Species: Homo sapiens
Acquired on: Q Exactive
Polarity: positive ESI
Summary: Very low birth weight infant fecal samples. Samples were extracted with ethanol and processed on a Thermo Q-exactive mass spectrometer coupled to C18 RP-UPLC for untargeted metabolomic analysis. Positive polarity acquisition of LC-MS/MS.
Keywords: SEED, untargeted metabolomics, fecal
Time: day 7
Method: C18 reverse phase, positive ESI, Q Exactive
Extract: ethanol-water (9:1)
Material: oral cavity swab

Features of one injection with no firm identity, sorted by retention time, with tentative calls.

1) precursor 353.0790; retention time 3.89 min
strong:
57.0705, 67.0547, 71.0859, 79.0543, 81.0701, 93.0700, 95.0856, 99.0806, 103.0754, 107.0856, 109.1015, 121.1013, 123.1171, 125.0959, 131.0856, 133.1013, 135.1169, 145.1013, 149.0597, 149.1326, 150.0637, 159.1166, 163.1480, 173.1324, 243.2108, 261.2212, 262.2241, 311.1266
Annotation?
Small ions: 121.1013 C9H13+, 107.0856 C8H11+, 95.0856 C7H11+, 81.0701 C6H9+, 67.0547 C5H7+.

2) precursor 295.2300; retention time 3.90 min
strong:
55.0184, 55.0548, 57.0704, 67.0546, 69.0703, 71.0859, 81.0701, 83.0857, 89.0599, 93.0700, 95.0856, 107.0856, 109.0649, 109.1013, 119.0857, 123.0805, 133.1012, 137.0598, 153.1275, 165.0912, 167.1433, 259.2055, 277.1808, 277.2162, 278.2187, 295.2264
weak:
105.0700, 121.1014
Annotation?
Small ions: 95.0856 C7H11+, 93.0700 C7H9+, 83.0857 C6H11+, 81.0701 C6H9+, 69.0703 C5H9+.

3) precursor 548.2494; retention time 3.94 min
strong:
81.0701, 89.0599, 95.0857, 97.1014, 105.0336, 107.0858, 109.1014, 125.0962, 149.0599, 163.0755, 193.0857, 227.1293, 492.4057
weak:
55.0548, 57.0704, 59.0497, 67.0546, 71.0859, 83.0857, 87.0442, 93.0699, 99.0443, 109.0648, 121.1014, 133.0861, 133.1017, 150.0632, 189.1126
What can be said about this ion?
Fragment formulas: 163.0755 C10H11O2+, 149.0599 C9H9O2+, 125.0962 C8H13O+. Ion formula probably C28H38NO10+.
Structure candidates for C28H34O10 [M+NH4]+, most likely first: bis[2-(2-benzoyloxyethoxy)ethyl] hexanedioate, O=C(CCCCC(=O)OCCOCCOC(=O)c1ccccc1)OCCOCCOC(=O)c1ccccc1 30% | not listed 70%

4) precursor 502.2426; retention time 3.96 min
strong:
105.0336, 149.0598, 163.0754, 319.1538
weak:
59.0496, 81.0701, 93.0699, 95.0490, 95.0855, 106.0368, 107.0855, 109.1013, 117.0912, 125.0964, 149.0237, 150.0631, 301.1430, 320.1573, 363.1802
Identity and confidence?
Small ions: 59.0496 C3H7O+. Ranked ion formulas (unconfirmed): C27H36NO8+ (93% of fragment height).

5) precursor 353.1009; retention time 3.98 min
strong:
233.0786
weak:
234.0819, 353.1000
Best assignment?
Ion formula probably C18H18NaO6+.

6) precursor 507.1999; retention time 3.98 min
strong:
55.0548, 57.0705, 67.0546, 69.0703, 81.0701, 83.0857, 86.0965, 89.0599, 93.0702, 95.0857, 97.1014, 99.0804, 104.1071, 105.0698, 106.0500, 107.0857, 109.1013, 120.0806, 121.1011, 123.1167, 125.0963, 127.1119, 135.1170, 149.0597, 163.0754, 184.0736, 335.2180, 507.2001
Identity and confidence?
Small ions: 109.1013 C8H13+, 106.0500 C3H8NO3+, 104.1071 C5H14NO+, 95.0857 C7H11+, 89.0599 C4H9O2+.

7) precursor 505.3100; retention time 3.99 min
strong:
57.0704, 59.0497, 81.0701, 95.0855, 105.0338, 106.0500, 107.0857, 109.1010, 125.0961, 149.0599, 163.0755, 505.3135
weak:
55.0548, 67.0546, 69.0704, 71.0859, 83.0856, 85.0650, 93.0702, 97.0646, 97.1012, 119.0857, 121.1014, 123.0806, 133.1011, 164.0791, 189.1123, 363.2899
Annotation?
Small ions: 109.1010 C8H13+, 107.0857 C8H11+, 106.0500 C3H8NO3+, 95.0855 C7H11+, 81.0701 C6H9+. Ranked ion formulas (unconfirmed): C28H45N2O4S+ (100% of fragment height).

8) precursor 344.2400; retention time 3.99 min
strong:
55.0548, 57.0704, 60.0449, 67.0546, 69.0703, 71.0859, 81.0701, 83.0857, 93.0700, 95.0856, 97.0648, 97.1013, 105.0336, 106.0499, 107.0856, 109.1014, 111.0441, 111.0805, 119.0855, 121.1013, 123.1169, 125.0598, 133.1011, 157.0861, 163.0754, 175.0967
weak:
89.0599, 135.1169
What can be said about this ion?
Small ions: 109.1014 C8H13+, 95.0856 C7H11+, 83.0857 C6H11+, 81.0701 C6H9+, 60.0449 C2H6NO+.
